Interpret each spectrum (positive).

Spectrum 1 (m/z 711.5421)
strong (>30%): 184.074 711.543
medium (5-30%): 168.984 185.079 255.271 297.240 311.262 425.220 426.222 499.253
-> Likely the lipid SM 35:4;O2 (C40H75N2O6P, [M+H]+). RT 8.5 min.
Peak assignments: m/z 711.543 C40H76N2O6P+ precursor; m/z 255.271 C17H35O+; m/z 184.074 C5H15NO4P+

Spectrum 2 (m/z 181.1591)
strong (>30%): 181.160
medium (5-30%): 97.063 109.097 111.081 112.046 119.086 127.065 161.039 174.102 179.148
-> C12H21O+; most likely C12H20O as [M+H]+. No structure assigned. RT 7.1 min.

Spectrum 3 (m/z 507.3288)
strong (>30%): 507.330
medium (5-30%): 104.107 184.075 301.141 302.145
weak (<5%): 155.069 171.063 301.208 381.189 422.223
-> Fragments with one fitting formula: 104.107 C5H14NO+. Commonly read as 104.107 (choline), though other structures fit. RT 8.0 min.

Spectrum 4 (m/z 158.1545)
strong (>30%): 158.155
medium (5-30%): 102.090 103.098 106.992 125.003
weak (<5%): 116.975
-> C9H20NO+; most likely C9H19NO as [M+H]+. No structure assigned. RT 5.7 min.

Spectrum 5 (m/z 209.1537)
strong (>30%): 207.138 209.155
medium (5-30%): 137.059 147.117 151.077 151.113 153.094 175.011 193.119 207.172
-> Tentative composition C13H21O2+. RT 6.7 min.

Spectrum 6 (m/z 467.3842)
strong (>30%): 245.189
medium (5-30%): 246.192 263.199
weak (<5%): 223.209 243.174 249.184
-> Tentative composition C30H52NaO2+. RT 8.4 min.

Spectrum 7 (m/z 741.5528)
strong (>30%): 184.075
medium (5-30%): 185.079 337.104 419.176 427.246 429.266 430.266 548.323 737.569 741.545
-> Tentatively the lipid SM 36:4;O3 (C41H77N2O7P, [M+H]+). RT 9.0 min.
Peak assignments: m/z 184.075 C12H10NO+

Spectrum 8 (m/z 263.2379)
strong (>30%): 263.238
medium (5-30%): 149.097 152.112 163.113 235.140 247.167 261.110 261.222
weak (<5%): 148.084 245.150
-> Tentative composition C18H31O+. A better scan would help confirm this. RT 6.4 min.

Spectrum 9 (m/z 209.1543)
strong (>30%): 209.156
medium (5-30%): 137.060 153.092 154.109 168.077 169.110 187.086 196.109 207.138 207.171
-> Tentative composition C13H21O2+. A better scan would help confirm this. RT 6.9 min.

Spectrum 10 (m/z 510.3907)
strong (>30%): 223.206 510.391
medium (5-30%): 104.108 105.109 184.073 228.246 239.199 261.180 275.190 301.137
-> C26H57NO6P+; most likely C26H56NO6P as [M+H]+. No structure assigned. Likely class: Glycerophospholipids. RT 8.5 min.
Peak assignments: m/z 510.391 C26H57NO6P+ precursor; m/z 239.199 C15H27O2+; m/z 223.206 C15H27O+; m/z 184.073 C5H15NO4P+; m/z 104.108 C5H14NO+

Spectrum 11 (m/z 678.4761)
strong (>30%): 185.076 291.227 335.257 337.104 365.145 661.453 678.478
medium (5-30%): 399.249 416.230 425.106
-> Tentative composition C35H68NO11+. A better scan would help confirm this. RT 8.0 min.

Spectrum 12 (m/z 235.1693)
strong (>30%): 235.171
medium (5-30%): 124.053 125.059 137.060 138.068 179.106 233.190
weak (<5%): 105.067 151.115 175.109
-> C15H23O2+; most likely C15H22O2 as [M+H]+. No structure assigned. RT 7.8 min.
Peak assignments: m/z 235.171 C15H23O2+ precursor; m/z 179.106 C11H15O2+; m/z 137.060 C8H9O2+

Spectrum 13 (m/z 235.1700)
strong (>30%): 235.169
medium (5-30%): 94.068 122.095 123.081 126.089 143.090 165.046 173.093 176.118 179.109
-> Tentative composition C15H23O2+. A better scan would help confirm this. RT 6.8 min.

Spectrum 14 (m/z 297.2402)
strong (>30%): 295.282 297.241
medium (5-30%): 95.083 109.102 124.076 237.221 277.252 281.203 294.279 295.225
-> Mass differences fit C2H4O2 to 237.221. RT 8.3 min.

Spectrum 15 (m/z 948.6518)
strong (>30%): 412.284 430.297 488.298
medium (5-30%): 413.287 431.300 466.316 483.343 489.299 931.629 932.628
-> [2M+NH4]+ of C26H43NO6; probably glycocholic acid, CC(CCC(=O)NCC(=O)O)C1CCC2C3C(O)CC4CC(O)CCC4(C)C3CC(O)C12C or a near isomer. Likely class: Steroids and steroid derivatives. Another ion of the same compound would help confirm this. RT 5.7 min.
Peak assignments: m/z 932.628 C51H86N3O12+; m/z 931.629 C52H87N2O12+; m/z 483.343 C26H47N2O6+; m/z 430.297 C26H40NO4+

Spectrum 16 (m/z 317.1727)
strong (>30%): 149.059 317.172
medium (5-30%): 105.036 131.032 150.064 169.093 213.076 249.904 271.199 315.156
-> Tentative composition C17H26NaO4+. Another ion of the same compound would help confirm this. RT 6.2 min.
Peak assignments: m/z 317.172 C17H26NaO4+ precursor; m/z 149.059 C9H9O2+; m/z 131.032 C3H8NaO4+

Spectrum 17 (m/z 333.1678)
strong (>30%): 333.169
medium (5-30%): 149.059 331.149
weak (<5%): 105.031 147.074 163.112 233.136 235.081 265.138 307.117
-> Tentative composition C17H26NaO5+. Another ion of the same compound would help confirm this. RT 6.0 min.

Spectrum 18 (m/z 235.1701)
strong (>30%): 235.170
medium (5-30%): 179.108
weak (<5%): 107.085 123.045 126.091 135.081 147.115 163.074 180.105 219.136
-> C15H23O2+; most likely C15H22O2 as [M+H]+. No structure assigned. RT 7.3 min.

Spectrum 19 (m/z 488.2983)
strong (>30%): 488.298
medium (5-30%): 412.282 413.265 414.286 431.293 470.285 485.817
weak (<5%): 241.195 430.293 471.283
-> C26H43NNaO6+; most likely C26H43NO6 as [M+Na]+. No structure assigned. RT 5.7 min.

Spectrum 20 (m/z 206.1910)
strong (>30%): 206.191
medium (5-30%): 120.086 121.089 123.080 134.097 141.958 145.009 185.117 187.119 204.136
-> Tentative composition C14H24N+. RT 5.3 min.

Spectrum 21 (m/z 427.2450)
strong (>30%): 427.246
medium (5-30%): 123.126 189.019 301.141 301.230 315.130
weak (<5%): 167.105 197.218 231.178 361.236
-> Tentative composition C24H36NaO5+. A better scan would help confirm this. RT 9.0 min.

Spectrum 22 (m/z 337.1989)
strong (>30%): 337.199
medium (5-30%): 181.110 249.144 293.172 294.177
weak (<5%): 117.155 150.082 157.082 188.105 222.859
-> Tentatively C1CN(c2nc(N3CCOCC3)nc(N3CCOCC3)n2)CCO1 (C15H24N6O3, [M+H]+). A better scan would help confirm this. RT 3.9 min.
Chance of each structure for C15H24N6O3 [M+H]+: 0.68 C1CN(c2nc(N3CCOCC3)nc(N3CCOCC3)n2)CCO1; 0.32 other
Peak assignments: m/z 337.199 C15H25N6O3+ precursor; m/z 293.172 C13H21N6O2+; m/z 249.144 C11H17N6O+

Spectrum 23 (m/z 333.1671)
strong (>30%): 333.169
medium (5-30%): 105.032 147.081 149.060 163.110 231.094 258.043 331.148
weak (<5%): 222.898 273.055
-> Tentative composition C17H26NaO5+. Another ion of the same compound would help confirm this. RT 5.5 min.
Peak assignments: m/z 333.169 C17H26NaO5+ precursor; m/z 163.110 C9H16NaO+; m/z 149.060 C9H9O2+; m/z 147.081 C10H11O+

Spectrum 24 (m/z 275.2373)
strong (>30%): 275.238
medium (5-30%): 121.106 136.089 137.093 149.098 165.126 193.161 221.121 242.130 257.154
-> Tentative composition C19H31O+. A better scan would help confirm this. RT 6.5 min.

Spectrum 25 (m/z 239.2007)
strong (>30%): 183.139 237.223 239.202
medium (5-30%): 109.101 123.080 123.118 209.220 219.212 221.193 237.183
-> Composition C15H27O2+; not identified further. RT 8.6 min.

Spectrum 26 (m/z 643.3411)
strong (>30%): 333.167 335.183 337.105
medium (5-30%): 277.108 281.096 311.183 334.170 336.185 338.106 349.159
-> Tentative formulas, best first: C36H52O8P+ (97% of fragment height). RT 6.1 min.

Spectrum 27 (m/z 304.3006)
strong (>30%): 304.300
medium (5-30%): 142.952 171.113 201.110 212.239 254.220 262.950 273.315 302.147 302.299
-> Tentative composition C21H38N+. RT 7.4 min.

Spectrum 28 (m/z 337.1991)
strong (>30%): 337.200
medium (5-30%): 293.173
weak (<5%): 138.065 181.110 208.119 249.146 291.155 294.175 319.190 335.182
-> Likely C1CN(c2nc(N3CCOCC3)nc(N3CCOCC3)n2)CCO1 (C15H24N6O3, [M+H]+). Likely class: Triazines. RT 4.4 min.
Chance of each structure for C15H24N6O3 [M+H]+: 0.72 C1CN(c2nc(N3CCOCC3)nc(N3CCOCC3)n2)CCO1; 0.04 4-(3,5-dimorpholin-4-yl-1,2,4-triazin-6-yl)morpholine, C1CN(c2nnc(N3CCOCC3)c(N3CCOCC3)n2)CCO1; 0.24 other
Peak assignments: m/z 337.200 C15H25N6O3+ precursor; m/z 319.190 C15H23N6O2+; m/z 293.173 C13H21N6O2+; m/z 291.155 C13H19N6O2+; m/z 249.146 C11H17N6O+; m/z 208.119 C9H14N5O+; m/z 181.110 C8H13N4O+

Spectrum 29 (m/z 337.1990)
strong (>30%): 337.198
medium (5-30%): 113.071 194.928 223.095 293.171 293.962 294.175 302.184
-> Tentatively C1CN(c2nc(N3CCOCC3)nc(N3CCOCC3)n2)CCO1 (C15H24N6O3, [M+H]+). RT 3.9 min.
Chance of each structure for C15H24N6O3 [M+H]+: 0.61 C1CN(c2nc(N3CCOCC3)nc(N3CCOCC3)n2)CCO1; 0.39 other
Peak assignments: m/z 337.198 C15H25N6O3+ precursor; m/z 293.171 C13H21N6O2+; m/z 223.095 C8H11N6O2+; m/z 113.071 C5H9N2O+

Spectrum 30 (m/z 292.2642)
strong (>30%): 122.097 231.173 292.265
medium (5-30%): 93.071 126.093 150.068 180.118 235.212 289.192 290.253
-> Tentative composition C19H34NO+. RT 8.1 min.

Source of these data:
Source: Tunicata
Mass spectrometer: Bruker Maxis qTOF
Preparation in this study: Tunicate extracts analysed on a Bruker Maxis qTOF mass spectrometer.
Run details: method: Bruker Maxis qTOF; setting: South Africa marine collection; material: tunicate extract
Dataset: South African Tunicate Collection
Keywords: Tunicates
MassIVE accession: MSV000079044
